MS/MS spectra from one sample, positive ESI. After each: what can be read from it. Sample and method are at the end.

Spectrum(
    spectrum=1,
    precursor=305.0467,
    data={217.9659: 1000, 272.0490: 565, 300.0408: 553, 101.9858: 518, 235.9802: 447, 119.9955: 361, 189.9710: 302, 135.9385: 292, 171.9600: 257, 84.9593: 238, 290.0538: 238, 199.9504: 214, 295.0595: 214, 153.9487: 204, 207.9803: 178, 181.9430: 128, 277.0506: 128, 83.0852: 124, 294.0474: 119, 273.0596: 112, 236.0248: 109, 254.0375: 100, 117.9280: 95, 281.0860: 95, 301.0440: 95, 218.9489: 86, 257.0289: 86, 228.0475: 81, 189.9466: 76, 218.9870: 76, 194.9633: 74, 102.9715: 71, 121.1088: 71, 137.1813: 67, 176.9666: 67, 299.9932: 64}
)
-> Losses from the precursor: CO to 277.0506. Fragments with one fitting formula: 83.0852 C6H11+. No formula scored well. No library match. RT = 0.9 min

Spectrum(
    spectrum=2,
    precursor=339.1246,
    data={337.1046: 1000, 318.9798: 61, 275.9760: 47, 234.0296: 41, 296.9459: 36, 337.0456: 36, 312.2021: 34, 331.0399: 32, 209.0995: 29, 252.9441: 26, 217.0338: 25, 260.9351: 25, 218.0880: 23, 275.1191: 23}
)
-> Candidate ion formulas, none certain: C20H19O5+ (score 0.27, explains 36%). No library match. RT = 1.3 min

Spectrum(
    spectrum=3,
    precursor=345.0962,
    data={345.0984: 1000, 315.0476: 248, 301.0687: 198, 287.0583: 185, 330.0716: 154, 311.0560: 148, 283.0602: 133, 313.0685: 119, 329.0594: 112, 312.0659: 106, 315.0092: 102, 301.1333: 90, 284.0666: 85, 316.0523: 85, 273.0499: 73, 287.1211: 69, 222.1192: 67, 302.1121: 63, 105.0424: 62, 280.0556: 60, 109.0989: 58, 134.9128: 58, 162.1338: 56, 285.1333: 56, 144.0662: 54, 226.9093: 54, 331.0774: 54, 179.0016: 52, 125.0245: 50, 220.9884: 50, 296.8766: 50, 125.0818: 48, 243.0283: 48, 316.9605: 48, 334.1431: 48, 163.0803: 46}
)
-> Likely formula C18H16O7 ([M+H]+, ion C18H17O7+). RT = 3.6 min

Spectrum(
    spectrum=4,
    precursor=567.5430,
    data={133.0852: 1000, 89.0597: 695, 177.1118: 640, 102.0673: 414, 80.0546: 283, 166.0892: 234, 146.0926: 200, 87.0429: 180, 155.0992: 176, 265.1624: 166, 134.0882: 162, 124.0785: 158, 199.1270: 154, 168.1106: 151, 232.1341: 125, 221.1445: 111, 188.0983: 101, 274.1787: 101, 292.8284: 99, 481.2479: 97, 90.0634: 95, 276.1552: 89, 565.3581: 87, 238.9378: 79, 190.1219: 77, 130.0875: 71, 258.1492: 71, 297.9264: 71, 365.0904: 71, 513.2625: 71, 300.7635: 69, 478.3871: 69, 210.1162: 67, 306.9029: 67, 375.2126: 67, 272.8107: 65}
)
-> Fragments with one fitting formula: 130.0875 C6H12NO2+, 89.0597 C4H9O2+, 87.0429 C4H7O2+. Often a marker: 89.0597 (polyethylene glycol unit); isomers are possible. No formula scored well. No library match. RT = 4.2 min

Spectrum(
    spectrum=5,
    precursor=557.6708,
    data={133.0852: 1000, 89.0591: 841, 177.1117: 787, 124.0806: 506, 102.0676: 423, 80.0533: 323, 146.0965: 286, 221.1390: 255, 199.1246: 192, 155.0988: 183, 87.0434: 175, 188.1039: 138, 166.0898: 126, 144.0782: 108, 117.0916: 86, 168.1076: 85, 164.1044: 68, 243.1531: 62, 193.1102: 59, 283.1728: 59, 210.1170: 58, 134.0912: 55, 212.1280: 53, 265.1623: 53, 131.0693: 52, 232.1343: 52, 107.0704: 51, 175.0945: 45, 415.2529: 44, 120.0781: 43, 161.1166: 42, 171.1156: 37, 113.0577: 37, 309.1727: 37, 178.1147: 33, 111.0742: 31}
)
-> Fragments with one fitting formula: 146.0965 C10H12N+, 107.0704 C4H11O3+, 89.0591 C4H9O2+, 87.0434 C4H7O2+. Often a marker: 89.0591 (polyethylene glycol unit); isomers are possible. No formula scored well. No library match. RT = 4.3 min

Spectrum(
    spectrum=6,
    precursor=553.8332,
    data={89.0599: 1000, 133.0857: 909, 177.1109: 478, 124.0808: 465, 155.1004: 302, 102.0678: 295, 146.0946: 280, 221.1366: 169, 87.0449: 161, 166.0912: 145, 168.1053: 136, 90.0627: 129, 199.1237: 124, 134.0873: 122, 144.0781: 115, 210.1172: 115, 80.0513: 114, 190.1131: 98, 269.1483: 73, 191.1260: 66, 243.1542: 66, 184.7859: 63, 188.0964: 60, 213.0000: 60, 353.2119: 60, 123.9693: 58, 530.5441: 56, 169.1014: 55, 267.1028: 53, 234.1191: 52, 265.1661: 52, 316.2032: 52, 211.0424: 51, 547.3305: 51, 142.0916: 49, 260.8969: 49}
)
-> Fragments with one fitting formula: 169.1014 C13H13+, 89.0599 C4H9O2+, 87.0449 C4H7O2+. Often a marker: 89.0599 (polyethylene glycol unit); isomers are possible. No formula scored well. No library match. RT = 4.3 min

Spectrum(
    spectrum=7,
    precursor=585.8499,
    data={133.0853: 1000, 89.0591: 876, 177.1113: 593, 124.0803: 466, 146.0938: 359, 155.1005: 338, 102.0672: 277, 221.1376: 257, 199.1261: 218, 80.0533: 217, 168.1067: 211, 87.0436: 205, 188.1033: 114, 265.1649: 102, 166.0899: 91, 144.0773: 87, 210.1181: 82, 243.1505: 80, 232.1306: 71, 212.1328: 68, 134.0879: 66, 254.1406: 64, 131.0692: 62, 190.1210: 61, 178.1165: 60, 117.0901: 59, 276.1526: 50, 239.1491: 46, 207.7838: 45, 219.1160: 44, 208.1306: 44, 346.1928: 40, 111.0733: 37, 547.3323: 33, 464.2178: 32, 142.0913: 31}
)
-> Fragments with one fitting formula: 89.0591 C4H9O2+, 87.0436 C4H7O2+. Often a marker: 89.0591 (polyethylene glycol unit); isomers are possible. No formula scored well. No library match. RT = 4.3 min

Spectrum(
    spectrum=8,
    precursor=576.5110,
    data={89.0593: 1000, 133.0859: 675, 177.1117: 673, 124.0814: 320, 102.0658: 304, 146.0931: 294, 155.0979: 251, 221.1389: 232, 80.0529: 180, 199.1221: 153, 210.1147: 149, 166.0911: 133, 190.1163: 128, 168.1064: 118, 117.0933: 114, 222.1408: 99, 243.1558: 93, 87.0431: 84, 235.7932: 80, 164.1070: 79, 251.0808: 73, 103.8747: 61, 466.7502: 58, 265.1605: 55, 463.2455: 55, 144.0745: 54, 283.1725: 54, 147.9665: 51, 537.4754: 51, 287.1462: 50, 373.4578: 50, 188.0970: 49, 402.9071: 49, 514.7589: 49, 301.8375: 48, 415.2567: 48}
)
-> Fragments with one fitting formula: 89.0593 C4H9O2+, 87.0431 C4H7O2+. Often a marker: 89.0593 (polyethylene glycol unit); isomers are possible. No formula scored well. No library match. RT = 4.3 min

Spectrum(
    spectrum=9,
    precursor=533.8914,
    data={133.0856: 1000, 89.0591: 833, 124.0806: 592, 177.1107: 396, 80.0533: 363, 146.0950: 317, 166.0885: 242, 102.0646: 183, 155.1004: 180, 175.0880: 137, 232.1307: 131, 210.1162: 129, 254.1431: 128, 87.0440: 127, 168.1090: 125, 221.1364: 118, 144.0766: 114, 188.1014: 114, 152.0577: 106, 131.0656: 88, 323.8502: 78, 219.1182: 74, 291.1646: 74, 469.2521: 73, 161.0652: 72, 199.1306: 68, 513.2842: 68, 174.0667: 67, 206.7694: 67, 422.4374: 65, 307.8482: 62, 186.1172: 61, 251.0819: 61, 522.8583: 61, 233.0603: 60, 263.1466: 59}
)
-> Fragments with one fitting formula: 89.0591 C4H9O2+, 87.0440 C4H7O2+. Often a marker: 89.0591 (polyethylene glycol unit); isomers are possible. No formula scored well. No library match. RT = 4.3 min

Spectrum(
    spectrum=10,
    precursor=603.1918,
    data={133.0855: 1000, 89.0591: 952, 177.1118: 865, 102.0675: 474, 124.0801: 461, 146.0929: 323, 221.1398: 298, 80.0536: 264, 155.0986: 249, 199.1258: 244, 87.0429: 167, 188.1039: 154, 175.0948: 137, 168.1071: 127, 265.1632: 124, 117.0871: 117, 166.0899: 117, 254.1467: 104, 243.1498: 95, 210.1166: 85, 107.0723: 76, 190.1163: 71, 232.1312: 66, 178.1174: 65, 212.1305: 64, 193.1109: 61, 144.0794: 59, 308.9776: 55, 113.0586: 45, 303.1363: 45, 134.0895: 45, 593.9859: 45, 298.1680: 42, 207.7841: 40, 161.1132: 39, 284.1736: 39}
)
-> Fragments with one fitting formula: 89.0591 C4H9O2+, 87.0429 C4H7O2+. Often a marker: 89.0591 (polyethylene glycol unit); isomers are possible. No formula scored well. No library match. RT = 4.3 min

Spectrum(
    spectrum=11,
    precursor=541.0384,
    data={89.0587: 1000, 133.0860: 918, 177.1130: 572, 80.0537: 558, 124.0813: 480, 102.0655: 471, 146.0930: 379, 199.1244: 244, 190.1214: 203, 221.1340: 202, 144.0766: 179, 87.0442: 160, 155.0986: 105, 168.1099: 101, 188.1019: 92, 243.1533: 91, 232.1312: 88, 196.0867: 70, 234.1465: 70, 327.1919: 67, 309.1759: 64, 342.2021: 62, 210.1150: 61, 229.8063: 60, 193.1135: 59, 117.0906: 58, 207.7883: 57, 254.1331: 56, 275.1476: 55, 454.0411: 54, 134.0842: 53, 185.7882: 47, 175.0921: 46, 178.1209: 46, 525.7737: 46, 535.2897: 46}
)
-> Fragments with one fitting formula: 102.0655 C3H8N3O+, 89.0587 C4H9O2+, 87.0442 C4H7O2+. Often a marker: 89.0587 (polyethylene glycol unit); isomers are possible. No formula scored well. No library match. RT = 4.3 min

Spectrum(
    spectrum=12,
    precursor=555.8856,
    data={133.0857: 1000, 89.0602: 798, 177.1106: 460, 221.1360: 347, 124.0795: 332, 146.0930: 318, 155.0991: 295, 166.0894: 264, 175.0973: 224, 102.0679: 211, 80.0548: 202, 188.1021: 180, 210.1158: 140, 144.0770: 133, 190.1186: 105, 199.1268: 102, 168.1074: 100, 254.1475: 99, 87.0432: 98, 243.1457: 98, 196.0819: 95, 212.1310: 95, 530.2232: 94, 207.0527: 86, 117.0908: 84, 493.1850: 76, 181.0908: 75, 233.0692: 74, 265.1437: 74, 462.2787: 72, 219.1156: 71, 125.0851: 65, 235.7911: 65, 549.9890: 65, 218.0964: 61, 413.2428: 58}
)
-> Fragments with one fitting formula: 89.0602 C4H9O2+, 87.0432 C4H7O2+. Often a marker: 89.0602 (polyethylene glycol unit); isomers are possible. No formula scored well. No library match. RT = 4.3 min

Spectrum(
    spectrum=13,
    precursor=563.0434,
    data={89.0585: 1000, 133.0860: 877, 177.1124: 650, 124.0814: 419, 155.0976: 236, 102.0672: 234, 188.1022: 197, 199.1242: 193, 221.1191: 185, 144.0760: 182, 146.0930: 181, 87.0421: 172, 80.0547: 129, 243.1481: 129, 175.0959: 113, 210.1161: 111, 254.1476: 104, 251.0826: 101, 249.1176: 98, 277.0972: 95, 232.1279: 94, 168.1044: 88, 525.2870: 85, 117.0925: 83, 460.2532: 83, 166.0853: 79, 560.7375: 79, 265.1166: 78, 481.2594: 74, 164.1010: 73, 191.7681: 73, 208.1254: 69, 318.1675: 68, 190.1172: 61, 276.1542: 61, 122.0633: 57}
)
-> Fragments with one fitting formula: 144.0760 C5H10N3O2+, 89.0585 C4H9O2+. Often a marker: 89.0585 (polyethylene glycol unit); isomers are possible. No formula scored well. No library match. RT = 4.3 min

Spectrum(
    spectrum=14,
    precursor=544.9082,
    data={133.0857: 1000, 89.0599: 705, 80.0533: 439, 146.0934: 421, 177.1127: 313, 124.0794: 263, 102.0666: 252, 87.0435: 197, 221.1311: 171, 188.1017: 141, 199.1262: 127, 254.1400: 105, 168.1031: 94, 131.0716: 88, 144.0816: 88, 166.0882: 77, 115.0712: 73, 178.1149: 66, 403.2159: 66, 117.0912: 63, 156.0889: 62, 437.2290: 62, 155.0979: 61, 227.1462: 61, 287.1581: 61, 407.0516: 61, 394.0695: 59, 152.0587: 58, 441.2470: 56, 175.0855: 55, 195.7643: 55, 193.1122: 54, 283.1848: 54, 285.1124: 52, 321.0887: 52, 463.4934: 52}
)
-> Fragments with one fitting formula: 144.0816 C10H10N+, 89.0599 C4H9O2+, 87.0435 C4H7O2+. Often a marker: 89.0599 (polyethylene glycol unit); isomers are possible. No formula scored well. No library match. RT = 4.4 min

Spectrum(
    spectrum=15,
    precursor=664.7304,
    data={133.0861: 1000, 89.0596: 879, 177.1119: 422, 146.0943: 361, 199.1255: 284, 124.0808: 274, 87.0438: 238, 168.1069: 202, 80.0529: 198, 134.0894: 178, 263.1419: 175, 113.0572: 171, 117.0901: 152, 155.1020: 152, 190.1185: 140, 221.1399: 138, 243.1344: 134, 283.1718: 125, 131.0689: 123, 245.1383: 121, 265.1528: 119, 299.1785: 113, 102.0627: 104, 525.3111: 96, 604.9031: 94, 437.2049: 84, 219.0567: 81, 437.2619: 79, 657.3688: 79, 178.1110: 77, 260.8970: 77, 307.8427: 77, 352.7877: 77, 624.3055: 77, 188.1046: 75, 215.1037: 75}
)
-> Fragments with one fitting formula: 89.0596 C4H9O2+, 87.0438 C4H7O2+. Often a marker: 89.0596 (polyethylene glycol unit); isomers are possible. No formula scored well. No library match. RT = 4.4 min

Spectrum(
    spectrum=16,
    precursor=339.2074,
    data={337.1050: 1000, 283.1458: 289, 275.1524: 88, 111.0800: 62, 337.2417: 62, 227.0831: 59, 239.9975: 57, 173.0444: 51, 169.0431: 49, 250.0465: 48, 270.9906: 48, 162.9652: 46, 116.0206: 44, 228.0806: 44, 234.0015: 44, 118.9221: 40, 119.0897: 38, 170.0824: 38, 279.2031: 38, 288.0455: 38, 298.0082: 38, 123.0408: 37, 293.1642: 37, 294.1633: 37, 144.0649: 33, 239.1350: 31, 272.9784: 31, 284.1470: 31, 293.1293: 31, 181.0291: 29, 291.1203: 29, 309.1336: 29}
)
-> Tentative composition C21H27N2O2+. Some main peaks are unassigned, so the spectrum may be mixed. RT = 6.1 min

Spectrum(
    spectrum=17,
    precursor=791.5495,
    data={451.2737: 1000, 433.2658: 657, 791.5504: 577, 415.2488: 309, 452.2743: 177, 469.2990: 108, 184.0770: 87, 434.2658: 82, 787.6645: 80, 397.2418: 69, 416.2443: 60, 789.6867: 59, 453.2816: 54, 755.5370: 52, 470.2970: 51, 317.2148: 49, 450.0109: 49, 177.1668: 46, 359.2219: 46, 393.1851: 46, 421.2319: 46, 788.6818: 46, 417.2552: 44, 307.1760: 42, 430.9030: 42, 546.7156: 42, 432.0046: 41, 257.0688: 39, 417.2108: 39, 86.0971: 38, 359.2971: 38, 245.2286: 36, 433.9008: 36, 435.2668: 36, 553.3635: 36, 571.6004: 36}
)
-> Tentative composition C44H81NaO8P+. Another ion of the same compound would help confirm this. RT = 6.1 min

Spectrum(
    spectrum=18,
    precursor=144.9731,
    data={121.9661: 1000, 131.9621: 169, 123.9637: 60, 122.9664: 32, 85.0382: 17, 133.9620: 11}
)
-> Likely inorganic or metal-containing ion. Estimated probability 0.80. RT = 9.6 min

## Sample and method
Sample origin: Homo sapiens
Mass spectrometer: impact
Preparation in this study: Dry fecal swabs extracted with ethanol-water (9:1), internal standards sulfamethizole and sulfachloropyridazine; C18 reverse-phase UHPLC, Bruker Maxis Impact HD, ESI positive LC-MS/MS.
Material: feces
Time: day 12
Extract: ethanol-water (9:1)
Clinical group: healthy
Method: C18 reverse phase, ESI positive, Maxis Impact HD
Project: Malawi Legume Study
MassIVE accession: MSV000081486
